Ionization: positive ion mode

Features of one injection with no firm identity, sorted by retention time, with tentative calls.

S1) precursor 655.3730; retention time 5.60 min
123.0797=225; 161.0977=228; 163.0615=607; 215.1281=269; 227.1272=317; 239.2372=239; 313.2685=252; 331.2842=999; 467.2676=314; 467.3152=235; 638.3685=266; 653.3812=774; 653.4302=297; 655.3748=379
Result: No annotation.

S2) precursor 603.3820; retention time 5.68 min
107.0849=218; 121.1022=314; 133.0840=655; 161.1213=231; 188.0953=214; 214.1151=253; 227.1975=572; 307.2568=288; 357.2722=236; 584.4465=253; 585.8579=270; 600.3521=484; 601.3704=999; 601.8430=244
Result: Small ions: 107.0849 C8H11+.

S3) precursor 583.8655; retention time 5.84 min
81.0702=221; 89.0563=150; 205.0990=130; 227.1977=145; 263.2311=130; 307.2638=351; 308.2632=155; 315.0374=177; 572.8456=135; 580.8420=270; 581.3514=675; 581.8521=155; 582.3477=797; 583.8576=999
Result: Small ions: 81.0702 C6H9+.
